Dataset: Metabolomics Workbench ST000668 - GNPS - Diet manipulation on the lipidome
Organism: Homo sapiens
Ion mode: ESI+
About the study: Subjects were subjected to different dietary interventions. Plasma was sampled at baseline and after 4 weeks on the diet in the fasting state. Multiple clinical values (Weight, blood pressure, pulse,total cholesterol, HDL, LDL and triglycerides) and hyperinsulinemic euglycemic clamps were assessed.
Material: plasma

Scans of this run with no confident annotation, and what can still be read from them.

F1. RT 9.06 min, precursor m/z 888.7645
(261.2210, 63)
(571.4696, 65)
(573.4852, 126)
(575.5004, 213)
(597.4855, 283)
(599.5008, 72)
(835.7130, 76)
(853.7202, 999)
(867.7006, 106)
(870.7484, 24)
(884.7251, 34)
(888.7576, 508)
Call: Composition C55H102NO7+; not identified further.

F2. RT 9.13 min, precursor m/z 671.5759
(147.1162, 28)
(161.1320, 30)
(243.2098, 20)
(303.2311, 60) = C20H31O2+
(367.3353, 87) = C27H43+
(369.3511, 999) = C27H45+
(645.5577, 141) = C45H73O2+ (C2H2 lost)
(671.5733, 452) = C47H75O2+ (precursor)
Call: A weak lead: CE 20:5, C47H74O2, [M+H]+. Estimated probability 0.60.

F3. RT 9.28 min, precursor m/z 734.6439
(147.1166, 12)
(161.1317, 13)
(184.0719, 33)
(243.2101, 12)
(303.2315, 21) = C20H31O2+
(367.3353, 21) = C27H43+
(369.3503, 508) = C27H45+
(370.3547, 73)
(371.3560, 46)
(638.6147, 17)
(647.5707, 15)
(671.5720, 42) = C47H75O2+ (C2H9NO lost)
(673.5805, 170) = C46H75NO2+•
(716.6305, 57) = C49H82NO2+ (H2O lost)
(719.5316, 18)
(719.6049, 210)
(734.6406, 999) = C49H84NO3+ (precursor)
Call: Best ion formula, uncertain: C49H84NO3+. Class: Steroids and steroid derivatives. Estimated probability 0.74.

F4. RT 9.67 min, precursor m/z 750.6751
(88.1135, 324)
(161.1324, 10)
(205.1580, 11)
(243.2104, 13)
(297.2407, 31) = C18H33O3+
(303.2323, 13)
(321.2415, 67) = C20H33O3+
(367.3352, 20) = C27H43+
(369.3513, 454) = C27H45+
(370.3546, 23)
(371.3574, 20)
(383.3326, 37) = C27H43O+
(413.2641, 22)
(471.3868, 11)
(478.3892, 32)
(527.4431, 23) = C35H59O3+
(665.5812, 69) = C45H77O3+ (C5H11N lost)
(677.5439, 10)
(682.6091, 55) = C45H80NO3+ (C5H8 lost)
(689.5778, 232)
(733.6025, 9)
(750.6738, 999) = C50H88NO3+ (precursor)
Call: Best ion formula, uncertain: C50H88NO3+. Estimated probability 0.62.
Ranked candidates for C50H84O3 [M+NH4]+: 0.07 CCCCCc1cc(C)c(CCCCCCCCCCCCC(=O)OC2CCC3(C)C(=CCC4C3CCC3(C)C(C(C)CCCC(C)C)CCC43)C2)o1 | 0.04 CCCCCCc1oc(CCCCCCCCCCC(=O)OC2CCC3(C)C(=CCC4C3CCC3(C)C(C(C)CCCC(C)C)CCC43)C2)c(C)c1C | 0.04 CCCCCCCc1cc(C)c(CCCCCCCCCCC(=O)OC2CCC3(C)C(=CCC4C3CCC3(C)C(C(C)CCCC(C)C)CCC43)C2)o1 | 0.85 other

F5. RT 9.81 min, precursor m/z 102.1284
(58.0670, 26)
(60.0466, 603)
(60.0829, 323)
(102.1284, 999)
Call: Best ion formula, uncertain: C6H16N+.

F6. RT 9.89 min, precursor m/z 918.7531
(369.3510, 146) = C27H45+
(573.4857, 19)
(597.4847, 61) = C39H65O4+
(599.5012, 54) = C39H67O4+
(617.5067, 22)
(619.5264, 31) = C39H71O5+
(621.4856, 26)
(623.5009, 30) = C41H67O4+
(797.6599, 147) = C51H89O6+
(836.6735, 18)
(873.6912, 717) = C57H93O6+ (C2H7N lost)
(901.7281, 54) = C59H97O6+ (NH3 lost)
(918.7521, 999) = C59H100NO6+ (precursor)
Call: Best ion formula, uncertain: C59H100NO6+.

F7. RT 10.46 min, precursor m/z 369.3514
(55.0607, 49)
(71.0875, 60)
(81.0719, 89)
(111.1238, 46)
(119.0870, 207)
(121.0980, 107)
(123.1144, 116)
(133.1006, 112) = C10H13+
(135.1161, 350) = C10H15+
(147.1165, 274) = C11H15+
(149.1328, 139) = C11H17+
(151.1476, 54) = C11H19+
(161.1320, 373) = C12H17+
(173.1346, 44)
(175.1505, 146)
(201.1630, 47) = C15H21+
(215.1821, 65)
(219.2110, 65) = C16H27+
(233.2288, 65)
(243.2052, 52)
(247.2464, 69)
(369.3510, 999) = C27H45+ (precursor)
Call: Composition C27H45+; not identified further. This scan alone may not settle the call. Estimated probability 0.95.

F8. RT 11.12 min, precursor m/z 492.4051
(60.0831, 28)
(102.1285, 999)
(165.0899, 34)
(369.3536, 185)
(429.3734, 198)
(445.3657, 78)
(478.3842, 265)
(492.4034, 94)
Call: Ranked ion formulas (unconfirmed): C30H54NO4+ 0.78. If right, neutral C30H53NO4, [M+H]+. If C30H54NO4+: main product ions: 445.3657 C29H49O3+, 429.3734 C29H49O2+, 369.3536 C27H45+, 102.1285 C6H16N+.

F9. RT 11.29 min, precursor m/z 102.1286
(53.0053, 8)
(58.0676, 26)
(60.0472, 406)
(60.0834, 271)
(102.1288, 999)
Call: Best ion formula, uncertain: C6H16N+.

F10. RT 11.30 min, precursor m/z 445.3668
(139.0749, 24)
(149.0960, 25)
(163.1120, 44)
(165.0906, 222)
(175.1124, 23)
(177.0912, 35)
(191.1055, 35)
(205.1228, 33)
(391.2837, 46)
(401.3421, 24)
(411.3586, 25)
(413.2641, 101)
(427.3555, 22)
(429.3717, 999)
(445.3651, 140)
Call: Best ion formula, uncertain: C29H49O3+. This spectrum alone may not be enough to confirm it.

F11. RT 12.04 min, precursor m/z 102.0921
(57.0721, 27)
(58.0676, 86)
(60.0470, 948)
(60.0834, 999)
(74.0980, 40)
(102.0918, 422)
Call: Best ion formula, uncertain: C5H12NO+.

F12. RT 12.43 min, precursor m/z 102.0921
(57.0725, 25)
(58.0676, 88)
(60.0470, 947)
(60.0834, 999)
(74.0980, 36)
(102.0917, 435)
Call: Best ion formula, uncertain: C5H12NO+.

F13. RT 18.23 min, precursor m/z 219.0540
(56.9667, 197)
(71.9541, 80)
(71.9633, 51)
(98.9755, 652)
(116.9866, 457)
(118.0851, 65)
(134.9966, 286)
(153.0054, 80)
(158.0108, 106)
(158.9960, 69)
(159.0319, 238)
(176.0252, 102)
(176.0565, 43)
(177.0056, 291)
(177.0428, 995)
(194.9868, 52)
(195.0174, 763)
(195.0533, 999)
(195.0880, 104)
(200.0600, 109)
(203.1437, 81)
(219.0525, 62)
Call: Losses from the precursor: C2H2O to 177.0428, C2H4O2 to 159.0319.

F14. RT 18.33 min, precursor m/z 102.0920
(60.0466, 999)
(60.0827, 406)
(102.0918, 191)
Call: Best ion formula, uncertain: C5H12NO+. Some main peaks are unassigned, so the spectrum may be mixed.
